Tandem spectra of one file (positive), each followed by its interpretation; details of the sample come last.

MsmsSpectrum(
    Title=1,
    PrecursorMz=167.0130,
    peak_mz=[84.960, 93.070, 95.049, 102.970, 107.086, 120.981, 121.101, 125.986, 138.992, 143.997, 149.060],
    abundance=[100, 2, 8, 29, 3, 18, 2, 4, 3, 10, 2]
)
Reads as inorganic or metal-containing ion. It comes off at 589 s.

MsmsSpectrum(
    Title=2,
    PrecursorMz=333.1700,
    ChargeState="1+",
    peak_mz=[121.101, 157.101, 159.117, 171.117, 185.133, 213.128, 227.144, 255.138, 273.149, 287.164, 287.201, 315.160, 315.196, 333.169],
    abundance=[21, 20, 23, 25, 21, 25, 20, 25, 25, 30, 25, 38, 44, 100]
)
Composition C19H25O5+; not identified further. It comes off at 526 s.
Peaks:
m/z 121.101 C9H13+
m/z 157.101 C12H13+ (C7H12O5 lost)
m/z 159.117 C12H15+ (C7H10O5 lost)
m/z 171.117 C13H15+ (C6H10O5 lost)
m/z 185.133 C14H17+ (C5H8O5 lost)
m/z 213.128 C15H17O+ (C4H8O4 lost)
m/z 227.144 C16H19O+ (C3H6O4 lost)
m/z 255.138 C17H19O2+ (C2H6O3 lost)
m/z 273.149 C17H21O3+ (C2H4O2 lost)
m/z 287.164 C18H23O3+ (CH2O2 lost)
m/z 315.160 C19H23O4+ (H2O lost)
m/z 333.169 C19H25O5+ precursor

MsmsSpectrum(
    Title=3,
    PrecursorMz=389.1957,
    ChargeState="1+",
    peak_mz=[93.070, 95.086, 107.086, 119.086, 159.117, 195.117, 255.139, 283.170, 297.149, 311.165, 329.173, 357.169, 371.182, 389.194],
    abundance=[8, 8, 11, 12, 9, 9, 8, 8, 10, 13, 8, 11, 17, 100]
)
Tentative composition C22H29O6+. It comes off at 570 s.
Peaks:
m/z 93.070 C7H9+
m/z 95.086 C7H11+
m/z 107.086 C8H11+
m/z 119.086 C9H11+
m/z 159.117 C12H15+
m/z 195.117 C15H15+ (C7H14O6 lost)
m/z 255.139 C17H19O2+ (C5H10O4 lost)
m/z 283.170 C19H23O2+ (C3H6O4 lost)
m/z 297.149 C19H21O3+ (C3H8O3 lost)
m/z 311.165 C20H23O3+ (C2H6O3 lost)
m/z 357.169 C21H25O5+ (CH4O lost)
m/z 389.194 C22H29O6+ precursor

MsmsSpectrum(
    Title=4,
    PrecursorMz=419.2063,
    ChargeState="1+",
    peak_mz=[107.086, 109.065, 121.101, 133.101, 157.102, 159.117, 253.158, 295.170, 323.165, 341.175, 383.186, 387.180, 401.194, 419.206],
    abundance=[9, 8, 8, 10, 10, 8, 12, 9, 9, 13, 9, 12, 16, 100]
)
Tentative composition C23H31O7+. It comes off at 527 s.
Peaks:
m/z 107.086 C8H11+
m/z 109.065 C7H9O+
m/z 121.101 C9H13+
m/z 133.101 C10H13+
m/z 157.102 C12H13+
m/z 159.117 C12H15+
m/z 253.158 C18H21O+ (C5H10O6 lost)
m/z 295.170 C20H23O2+ (C3H8O5 lost)
m/z 323.165 C21H23O3+ (C2H8O4 lost)
m/z 341.175 C21H25O4+ (C2H6O3 lost)
m/z 383.186 C23H27O5+ (2 H2O lost)
m/z 387.180 C22H27O6+ (CH4O lost)
m/z 419.206 C23H31O7+ precursor

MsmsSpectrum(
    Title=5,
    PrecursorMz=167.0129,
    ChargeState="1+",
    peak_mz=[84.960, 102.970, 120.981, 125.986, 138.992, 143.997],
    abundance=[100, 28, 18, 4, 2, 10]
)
Reads as inorganic or metal-containing ion. It comes off at 523 s.

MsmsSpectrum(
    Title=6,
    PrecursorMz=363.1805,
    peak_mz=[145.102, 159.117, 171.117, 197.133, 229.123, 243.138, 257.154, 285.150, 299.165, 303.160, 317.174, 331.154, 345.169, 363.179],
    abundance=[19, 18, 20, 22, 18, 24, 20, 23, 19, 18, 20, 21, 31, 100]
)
Ion C20H27O6+, likely [M+H]+ of C20H26O6; structure open. It comes off at 543 s.
Peaks:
m/z 145.102 C11H13+
m/z 159.117 C12H15+
m/z 171.117 C13H15+ (C7H12O6 lost)
m/z 197.133 C15H17+ (C5H10O6 lost)
m/z 229.123 C15H17O2+ (C5H10O4 lost)
m/z 243.138 C16H19O2+ (C4H8O4 lost)
m/z 257.154 C17H21O2+ (C3H6O4 lost)
m/z 285.150 C18H21O3+ (C2H6O3 lost)
m/z 299.165 C19H23O3+ (CH2O2 + H2O lost)
m/z 303.160 C18H23O4+ (C2H4O2 lost)
m/z 317.174 C19H25O4+ (CH2O2 lost)
m/z 331.154 C19H23O5+ (CH4O lost)
m/z 363.179 C20H27O6+ precursor

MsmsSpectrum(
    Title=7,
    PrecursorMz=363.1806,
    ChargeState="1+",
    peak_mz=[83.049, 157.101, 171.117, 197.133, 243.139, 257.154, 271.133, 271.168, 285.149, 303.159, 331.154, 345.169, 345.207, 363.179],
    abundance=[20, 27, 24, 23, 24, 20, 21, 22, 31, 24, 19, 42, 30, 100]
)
Ion C20H27O6+, likely [M+H]+ of C20H26O6; structure open. It comes off at 528 s.
Peaks:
m/z 83.049 C5H7O+
m/z 157.101 C12H13+
m/z 171.117 C13H15+ (C7H12O6 lost)
m/z 197.133 C15H17+ (C5H10O6 lost)
m/z 243.139 C16H19O2+ (C4H8O4 lost)
m/z 257.154 C17H21O2+ (C3H6O4 lost)
m/z 271.133 C17H19O3+ (C3H8O3 lost)
m/z 285.149 C18H21O3+ (C2H6O3 lost)
m/z 303.159 C18H23O4+ (C2H4O2 lost)
m/z 331.154 C19H23O5+ (CH4O lost)
m/z 363.179 C20H27O6+ precursor

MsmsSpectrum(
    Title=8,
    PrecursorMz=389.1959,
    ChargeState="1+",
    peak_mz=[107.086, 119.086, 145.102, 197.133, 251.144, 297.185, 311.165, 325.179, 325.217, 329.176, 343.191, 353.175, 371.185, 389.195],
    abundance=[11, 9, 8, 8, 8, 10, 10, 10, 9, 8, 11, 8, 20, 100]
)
Composition C22H29O6+; not identified further. This scan alone may not settle the call. It comes off at 523 s.
Peaks:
m/z 107.086 C8H11+
m/z 119.086 C9H11+
m/z 145.102 C11H13+
m/z 197.133 C15H17+ (C7H12O6 lost)
m/z 251.144 C18H19O+ (C4H10O5 lost)
m/z 297.185 C20H25O2+ (C2H4O4 lost)
m/z 311.165 C20H23O3+ (C2H6O3 lost)
m/z 329.176 C20H25O4+ (C2H4O2 lost)
m/z 343.191 C21H27O4+ (CH2O2 lost)
m/z 353.175 C22H25O4+ (2 H2O lost)
m/z 371.185 C22H27O5+ (H2O lost)
m/z 389.195 C22H29O6+ precursor

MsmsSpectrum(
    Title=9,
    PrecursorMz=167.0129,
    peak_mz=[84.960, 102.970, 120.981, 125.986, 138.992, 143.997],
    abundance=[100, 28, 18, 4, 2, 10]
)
Reads as inorganic or metal-containing ion. It comes off at 565 s.

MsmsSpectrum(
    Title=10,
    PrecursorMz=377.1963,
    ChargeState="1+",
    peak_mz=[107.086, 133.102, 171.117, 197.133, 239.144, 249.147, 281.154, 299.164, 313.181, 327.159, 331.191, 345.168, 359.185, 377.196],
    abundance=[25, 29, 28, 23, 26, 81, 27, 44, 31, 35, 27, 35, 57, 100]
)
Composition C21H29O6+; not identified further. It comes off at 529 s.
Peaks:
m/z 107.086 C8H11+
m/z 133.102 C10H13+
m/z 171.117 C13H15+
m/z 197.133 C15H17+ (C6H12O6 lost)
m/z 239.144 C17H19O+ (C4H10O5 lost)
m/z 281.154 C19H21O2+ (C2H8O4 lost)
m/z 299.164 C19H23O3+ (C2H6O3 lost)
m/z 313.181 C20H25O3+ (CH2O2 + H2O lost)
m/z 327.159 C20H23O4+ (CH6O2 lost)
m/z 331.191 C20H27O4+ (CH2O2 lost)
m/z 359.185 C21H27O5+ (H2O lost)
m/z 377.196 C21H29O6+ precursor

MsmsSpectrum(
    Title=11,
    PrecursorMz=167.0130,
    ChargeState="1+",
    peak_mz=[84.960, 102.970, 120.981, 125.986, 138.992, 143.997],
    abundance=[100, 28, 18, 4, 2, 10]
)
Reads as inorganic or metal-containing ion. It comes off at 559 s.

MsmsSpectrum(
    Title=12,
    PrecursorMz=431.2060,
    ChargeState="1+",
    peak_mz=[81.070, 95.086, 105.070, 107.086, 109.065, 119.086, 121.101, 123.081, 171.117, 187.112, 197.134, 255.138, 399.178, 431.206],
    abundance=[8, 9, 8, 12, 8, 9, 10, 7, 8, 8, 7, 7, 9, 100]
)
Composition C24H31O7+; not identified further. This scan alone may not settle the call. It comes off at 525 s.
Peaks:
m/z 81.070 C6H9+
m/z 95.086 C7H11+
m/z 105.070 C8H9+
m/z 107.086 C8H11+
m/z 109.065 C7H9O+
m/z 119.086 C9H11+
m/z 121.101 C9H13+
m/z 123.081 C8H11O+
m/z 171.117 C13H15+
m/z 187.112 C13H15O+
m/z 255.138 C17H19O2+ (C7H12O5 lost)
m/z 431.206 C24H31O7+ precursor
Candidates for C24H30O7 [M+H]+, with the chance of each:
0.16 COC(=O)C1CC23OC2C(=O)CCC3(C)C23OC2CC2(C)C(CCC24CCC(=O)O4)C13
0.05 COC(=O)C1CC2=CC(=O)CCC2(C)C23OC2CC2(C)C(CCC24CC(O)C(=O)O4)C13
0.04 COC(=O)C1CC2=COC(=O)CCC2(C)C23OC2CC2(C)C(CCC24CCC(=O)O4)C13
0.75 other

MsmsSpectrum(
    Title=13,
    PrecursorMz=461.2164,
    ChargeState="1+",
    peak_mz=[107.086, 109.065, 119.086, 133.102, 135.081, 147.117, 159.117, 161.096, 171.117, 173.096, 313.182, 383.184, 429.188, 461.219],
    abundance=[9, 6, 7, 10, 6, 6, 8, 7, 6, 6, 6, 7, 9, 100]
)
Tentative composition C25H33O8+. This scan alone may not settle the call. It comes off at 546 s.
Peaks:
m/z 107.086 C8H11+
m/z 109.065 C7H9O+
m/z 119.086 C9H11+
m/z 133.102 C10H13+
m/z 135.081 C9H11O+
m/z 147.117 C11H15+
m/z 159.117 C12H15+
m/z 161.096 C11H13O+
m/z 171.117 C13H15+
m/z 173.096 C12H13O+
m/z 461.219 C25H33O8+ precursor

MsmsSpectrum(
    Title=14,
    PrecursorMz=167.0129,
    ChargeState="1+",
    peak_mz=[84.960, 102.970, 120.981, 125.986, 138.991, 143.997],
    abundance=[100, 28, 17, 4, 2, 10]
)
Reads as inorganic or metal-containing ion. It comes off at 541 s.

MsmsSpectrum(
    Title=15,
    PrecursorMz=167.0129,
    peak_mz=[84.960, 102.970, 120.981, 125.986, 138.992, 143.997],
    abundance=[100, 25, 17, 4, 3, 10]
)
Reads as inorganic or metal-containing ion. It comes off at 583 s.

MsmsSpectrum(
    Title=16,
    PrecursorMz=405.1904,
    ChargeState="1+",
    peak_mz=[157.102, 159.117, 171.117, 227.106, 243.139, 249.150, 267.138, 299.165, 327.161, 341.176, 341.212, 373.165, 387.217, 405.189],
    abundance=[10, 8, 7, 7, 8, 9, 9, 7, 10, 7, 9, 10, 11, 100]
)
Tentative composition C22H29O7+. It comes off at 549 s.
Peaks:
m/z 157.102 C12H13+
m/z 159.117 C12H15+
m/z 171.117 C13H15+
m/z 227.106 C15H15O2+ (C7H14O5 lost)
m/z 249.150 C15H21O3+ (C7H8O4 lost)
m/z 267.138 C18H19O2+ (C4H10O5 lost)
m/z 299.165 C19H23O3+ (C3H6O4 lost)
m/z 341.176 C21H25O4+ (CH2O2 + H2O lost)
m/z 373.165 C21H25O6+ (CH4O lost)
m/z 405.189 C22H29O7+ precursor

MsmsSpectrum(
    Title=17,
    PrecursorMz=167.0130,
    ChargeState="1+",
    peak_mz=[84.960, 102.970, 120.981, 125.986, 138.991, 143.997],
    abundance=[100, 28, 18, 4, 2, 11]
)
Reads as inorganic or metal-containing ion. It comes off at 577 s.

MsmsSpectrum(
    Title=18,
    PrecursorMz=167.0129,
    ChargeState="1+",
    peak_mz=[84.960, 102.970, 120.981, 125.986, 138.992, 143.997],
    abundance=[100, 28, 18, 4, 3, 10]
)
Reads as inorganic or metal-containing ion. It comes off at 553 s.

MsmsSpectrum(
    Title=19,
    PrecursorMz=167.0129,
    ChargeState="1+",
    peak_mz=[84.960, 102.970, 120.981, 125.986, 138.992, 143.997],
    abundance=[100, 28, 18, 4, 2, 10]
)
Reads as inorganic or metal-containing ion. It comes off at 535 s.

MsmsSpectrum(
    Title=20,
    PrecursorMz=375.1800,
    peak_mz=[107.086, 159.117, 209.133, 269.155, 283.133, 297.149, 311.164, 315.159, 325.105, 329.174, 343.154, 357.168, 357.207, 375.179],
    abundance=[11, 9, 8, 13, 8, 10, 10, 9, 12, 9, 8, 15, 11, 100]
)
Composition C21H27O6+; not identified further. It comes off at 522 s.
Peaks:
m/z 107.086 C8H11+
m/z 159.117 C12H15+
m/z 209.133 C16H17+ (C5H10O6 lost)
m/z 269.155 C18H21O2+ (C3H6O4 lost)
m/z 283.133 C18H19O3+ (C3H8O3 lost)
m/z 297.149 C19H21O3+ (C2H6O3 lost)
m/z 311.164 C20H23O3+ (CH2O2 + H2O lost)
m/z 315.159 C19H23O4+ (C2H4O2 lost)
m/z 329.174 C20H25O4+ (CH2O2 lost)
m/z 343.154 C20H23O5+ (CH4O lost)
m/z 375.179 C21H27O6+ precursor

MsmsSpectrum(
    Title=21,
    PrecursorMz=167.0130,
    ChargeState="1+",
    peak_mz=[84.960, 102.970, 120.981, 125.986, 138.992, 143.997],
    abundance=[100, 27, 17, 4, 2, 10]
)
Reads as inorganic or metal-containing ion. It comes off at 529 s.

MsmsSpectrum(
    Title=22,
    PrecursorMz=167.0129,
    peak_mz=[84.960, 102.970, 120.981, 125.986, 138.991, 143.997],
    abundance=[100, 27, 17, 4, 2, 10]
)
Reads as inorganic or metal-containing ion. It comes off at 571 s.

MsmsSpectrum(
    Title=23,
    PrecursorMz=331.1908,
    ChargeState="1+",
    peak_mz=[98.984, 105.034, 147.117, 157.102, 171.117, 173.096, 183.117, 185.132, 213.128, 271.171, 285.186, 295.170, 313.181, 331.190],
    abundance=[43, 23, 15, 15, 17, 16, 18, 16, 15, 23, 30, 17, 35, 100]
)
Composition C20H27O4+; not identified further. It comes off at 572 s.
Peaks:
m/z 105.034 C7H5O+
m/z 147.117 C11H15+ (C9H12O4 lost)
m/z 157.102 C12H13+ (C8H14O4 lost)
m/z 171.117 C13H15+ (C7H12O4 lost)
m/z 173.096 C12H13O+ (C8H14O3 lost)
m/z 183.117 C14H15+ (C6H12O4 lost)
m/z 185.132 C14H17+ (C6H10O4 lost)
m/z 213.128 C15H17O+ (C5H10O3 lost)
m/z 285.186 C19H25O2+ (CH2O2 lost)
m/z 295.170 C20H23O2+ (2 H2O lost)
m/z 313.181 C20H25O3+ (H2O lost)
m/z 331.190 C20H27O4+ precursor

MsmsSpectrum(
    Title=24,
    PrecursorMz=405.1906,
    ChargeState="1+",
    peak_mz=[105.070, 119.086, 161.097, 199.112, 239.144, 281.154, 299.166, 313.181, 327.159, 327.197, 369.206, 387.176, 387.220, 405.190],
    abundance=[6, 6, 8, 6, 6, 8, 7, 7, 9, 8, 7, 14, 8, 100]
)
Ion C22H29O7+, likely [M+H]+ of C22H28O7; structure open. It comes off at 527 s.
Peaks:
m/z 105.070 C8H9+
m/z 119.086 C9H11+
m/z 161.097 C11H13O+
m/z 199.112 C14H15O+
m/z 239.144 C17H19O+ (C5H10O6 lost)
m/z 281.154 C19H21O2+ (C3H8O5 lost)
m/z 327.159 C20H23O4+ (C2H6O3 lost)
m/z 405.190 C22H29O7+ precursor
Candidates, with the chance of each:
0.20 C=C1C(=O)C23CC1CCC2C12COC(O)C1C(C)(C)C(OC(C)=O)CC2OC3=O as [M+H]+
0.03 Xerophilusin G, C=C1C(=O)C23C(O)C1CCC2C12COC3(O)C(O)C1C(C)(COC(C)=O)CCC2O as [M+H-H2O]+
0.77 other

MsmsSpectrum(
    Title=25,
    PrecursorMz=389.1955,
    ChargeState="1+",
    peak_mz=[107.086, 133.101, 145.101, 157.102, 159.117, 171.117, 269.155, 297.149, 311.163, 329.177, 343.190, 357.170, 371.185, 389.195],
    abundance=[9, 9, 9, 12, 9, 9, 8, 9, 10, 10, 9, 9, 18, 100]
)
Tentative composition C22H29O6+. It comes off at 546 s.
Peaks:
m/z 107.086 C8H11+
m/z 133.101 C10H13+
m/z 145.101 C11H13+
m/z 157.102 C12H13+
m/z 159.117 C12H15+
m/z 171.117 C13H15+
m/z 297.149 C19H21O3+ (C3H8O3 lost)
m/z 343.190 C21H27O4+ (CH2O2 lost)
m/z 357.170 C21H25O5+ (CH4O lost)
m/z 371.185 C22H27O5+ (H2O lost)
m/z 389.195 C22H29O6+ precursor

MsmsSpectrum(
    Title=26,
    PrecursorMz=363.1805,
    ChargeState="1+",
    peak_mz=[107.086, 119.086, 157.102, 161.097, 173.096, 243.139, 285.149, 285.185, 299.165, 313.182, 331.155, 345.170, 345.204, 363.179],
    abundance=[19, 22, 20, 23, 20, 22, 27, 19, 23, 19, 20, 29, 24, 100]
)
Ion C20H27O6+, likely [M+H]+ of C20H26O6; structure open. It comes off at 553 s.
Peaks:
m/z 107.086 C8H11+
m/z 119.086 C9H11+
m/z 157.102 C12H13+
m/z 161.097 C11H13O+
m/z 173.096 C12H13O+ (C8H14O5 lost)
m/z 285.149 C18H21O3+ (C2H6O3 lost)
m/z 285.185 C19H25O2+ (CH2O4 lost)
m/z 299.165 C19H23O3+ (CH2O2 + H2O lost)
m/z 331.155 C19H23O5+ (CH4O lost)
m/z 345.170 C20H25O5+ (H2O lost)
m/z 363.179 C20H27O6+ precursor

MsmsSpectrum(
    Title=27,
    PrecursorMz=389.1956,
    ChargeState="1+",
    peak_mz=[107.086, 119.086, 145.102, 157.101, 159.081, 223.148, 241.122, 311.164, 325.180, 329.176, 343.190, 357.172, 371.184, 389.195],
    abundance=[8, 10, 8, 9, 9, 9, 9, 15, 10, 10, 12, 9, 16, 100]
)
Tentative composition C22H29O6+. It comes off at 529 s.
Peaks:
m/z 107.086 C8H11+
m/z 119.086 C9H11+
m/z 145.102 C11H13+
m/z 157.101 C12H13+
m/z 159.081 C11H11O+
m/z 223.148 C17H19+ (C5H10O6 lost)
m/z 241.122 C16H17O2+ (C6H12O4 lost)
m/z 311.164 C20H23O3+ (C2H6O3 lost)
m/z 325.180 C21H25O3+ (CH2O2 + H2O lost)
m/z 329.176 C20H25O4+ (C2H4O2 lost)
m/z 343.190 C21H27O4+ (CH2O2 lost)
m/z 389.195 C22H29O6+ precursor

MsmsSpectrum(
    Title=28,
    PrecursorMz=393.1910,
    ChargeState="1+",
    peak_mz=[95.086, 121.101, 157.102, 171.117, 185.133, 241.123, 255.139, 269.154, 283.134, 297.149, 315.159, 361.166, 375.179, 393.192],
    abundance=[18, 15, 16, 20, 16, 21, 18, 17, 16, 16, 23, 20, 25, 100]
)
Ion C21H29O7+, likely [M+H]+ of C21H28O7; structure open. It comes off at 530 s.
Peaks:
m/z 95.086 C7H11+
m/z 121.101 C9H13+
m/z 157.102 C12H13+
m/z 171.117 C13H15+
m/z 185.133 C14H17+
m/z 241.123 C16H17O2+ (C5H12O5 lost)
m/z 255.139 C17H19O2+ (C4H10O5 lost)
m/z 269.154 C18H21O2+ (C3H8O5 lost)
m/z 283.134 C18H19O3+ (C3H10O4 lost)
m/z 297.149 C19H21O3+ (C2H8O4 lost)
m/z 315.159 C19H23O4+ (C2H6O3 lost)
m/z 361.166 C20H25O6+ (CH4O lost)
m/z 393.192 C21H29O7+ precursor

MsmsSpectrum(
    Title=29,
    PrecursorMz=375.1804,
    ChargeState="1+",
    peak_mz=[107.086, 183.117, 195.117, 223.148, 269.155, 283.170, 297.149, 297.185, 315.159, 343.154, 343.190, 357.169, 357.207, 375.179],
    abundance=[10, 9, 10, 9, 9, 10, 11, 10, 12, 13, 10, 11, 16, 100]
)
Composition C21H27O6+; not identified further. It comes off at 554 s.
Peaks:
m/z 107.086 C8H11+
m/z 183.117 C14H15+ (C7H12O6 lost)
m/z 195.117 C15H15+ (C6H12O6 lost)
m/z 223.148 C17H19+ (C4H8O6 lost)
m/z 269.155 C18H21O2+ (C3H6O4 lost)
m/z 283.170 C19H23O2+ (C2H4O4 lost)
m/z 297.149 C19H21O3+ (C2H6O3 lost)
m/z 297.185 C20H25O2+ (CH2O4 lost)
m/z 315.159 C19H23O4+ (C2H4O2 lost)
m/z 343.154 C20H23O5+ (CH4O lost)
m/z 375.179 C21H27O6+ precursor

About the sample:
Source given for the study: environmental samples
MS platform: Q Exactive
Study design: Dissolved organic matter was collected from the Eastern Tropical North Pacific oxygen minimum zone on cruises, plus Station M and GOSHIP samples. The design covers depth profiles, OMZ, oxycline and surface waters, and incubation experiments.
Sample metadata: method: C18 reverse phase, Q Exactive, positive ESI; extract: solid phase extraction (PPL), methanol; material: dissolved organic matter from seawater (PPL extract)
Data set: Lab ETNP 2017 and 2018
